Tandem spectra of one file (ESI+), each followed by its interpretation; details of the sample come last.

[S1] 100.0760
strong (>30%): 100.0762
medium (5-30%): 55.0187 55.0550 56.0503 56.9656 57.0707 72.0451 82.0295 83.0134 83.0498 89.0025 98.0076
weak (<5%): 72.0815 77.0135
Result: Composition C5H10NO+; not identified further. RT 1.5 min.
Fragment ions: 100.0762: C5H10NO+ precursor; 83.0498: C5H7O+ (loss of NH3); 72.0815: C4H10N+ (loss of CO); 72.0451: C3H6NO+ (loss of C2H4); 57.0707: C4H9+ (loss of HNCO); 56.0503: C3H6N+ (loss of C2H4O); 55.0550: C4H7+ (loss of CH3NO); 55.0187: C3H3O+ (loss of C2H7N)

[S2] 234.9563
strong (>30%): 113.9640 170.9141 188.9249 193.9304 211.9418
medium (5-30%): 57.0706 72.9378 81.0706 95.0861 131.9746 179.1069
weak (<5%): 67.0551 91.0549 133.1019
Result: Reads as inorganic or metal-containing ion. RT 1.5 min.

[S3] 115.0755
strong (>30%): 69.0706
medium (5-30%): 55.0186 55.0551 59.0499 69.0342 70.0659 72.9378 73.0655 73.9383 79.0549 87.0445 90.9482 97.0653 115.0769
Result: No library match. No formula scored well. Losses from the precursor: H2O to 97.0653, C2H4 to 87.0445, C2H2O to 73.0655, CH2O2 to 69.0706. By mass alone: 97.0653 C6H9O+, 87.0445 C4H7O2+, 73.0655 C4H9O+, 70.0659 C4H8N+, 69.0706 C5H9+, 69.0342 C4H5O+, 59.0499 C3H7O+, 55.0551 C4H7+, 55.0186 C3H3O+. RT 1.5 min.

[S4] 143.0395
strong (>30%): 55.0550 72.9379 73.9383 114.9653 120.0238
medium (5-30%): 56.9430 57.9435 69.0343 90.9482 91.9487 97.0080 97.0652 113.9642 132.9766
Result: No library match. No formula scored well. By mass alone: 97.0652 C6H9O+, 69.0343 C4H5O+, 55.0550 C4H7+. RT 1.5 min.

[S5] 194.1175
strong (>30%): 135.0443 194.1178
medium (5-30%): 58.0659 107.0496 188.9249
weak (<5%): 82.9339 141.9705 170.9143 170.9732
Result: C11H16NO2+; most likely C11H16NO2 as [M]+. No structure assigned. RT 1.6 min.
Ranked candidates for C11H16NO2 [M]+: 57% (4-carboxyphenyl)methyl-trimethylazanium, C[N+](C)(C)Cc1ccc(C(=O)O)cc1; 6% (3-carboxyphenyl)methyl-trimethylazanium, C[N+](C)(C)Cc1cccc(C(=O)O)c1; 37% something else
Fragment ions: 194.1178: C11H16NO2+ precursor; 135.0443: C8H7O2+ (loss of C3H9N); 107.0496: C7H7O+ (loss of C4H9NO); 58.0659: C3H8N+

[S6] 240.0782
strong (>30%): 142.0779 163.0310 177.0468 205.0416 223.0521 240.0779
medium (5-30%): 125.0156 127.0126 138.9947 141.0701 170.0728 179.0258 195.0576 222.0674
Result: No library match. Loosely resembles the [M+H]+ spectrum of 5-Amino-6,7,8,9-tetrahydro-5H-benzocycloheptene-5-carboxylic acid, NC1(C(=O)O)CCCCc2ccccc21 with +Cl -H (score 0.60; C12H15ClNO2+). Formula candidates: C12H15ClNO2+ (77% of fragment height). Top candidate: [M+H]+ of C12H14ClNO2. Under C12H15ClNO2+: fragments: 223.0521 C12H12ClO2+, 205.0416 C12H10ClO+, 195.0576 C11H12ClO+, 179.0258 C10H8ClO+, 177.0468 C11H10Cl+, 170.0728 C9H13ClN+, 163.0310 C10H8Cl+, 141.0701 C11H9+, 138.9947 C7H4ClO+, 125.0156 C7H6Cl+. Losses from the precursor: NH3 to 223.0521, H2O + NH3 to 205.0416, CH3NO to 195.0576. RT 1.6 min.

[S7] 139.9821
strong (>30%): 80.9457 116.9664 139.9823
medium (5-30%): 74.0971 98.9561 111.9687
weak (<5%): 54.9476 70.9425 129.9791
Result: Reads as inorganic or metal-containing ion. RT 1.6 min.

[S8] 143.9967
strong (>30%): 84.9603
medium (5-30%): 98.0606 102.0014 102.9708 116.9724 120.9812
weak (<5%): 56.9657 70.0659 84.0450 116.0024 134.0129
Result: Reads as calcium adduct ion (CaC4H5N2Na+). RT 1.6 min.

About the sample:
Source: Mus musculus
Mass spectrometer: Q Exactive Plus
Preparation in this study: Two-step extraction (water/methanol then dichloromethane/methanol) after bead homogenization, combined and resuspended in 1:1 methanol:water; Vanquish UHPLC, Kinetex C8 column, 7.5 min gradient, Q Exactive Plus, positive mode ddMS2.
Material: lung tissue
Extract: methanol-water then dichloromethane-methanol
Latitude and longitude as deposited: 35.19 N, 97.44 W
Health: healthy
Treatment: uninfected control
Method: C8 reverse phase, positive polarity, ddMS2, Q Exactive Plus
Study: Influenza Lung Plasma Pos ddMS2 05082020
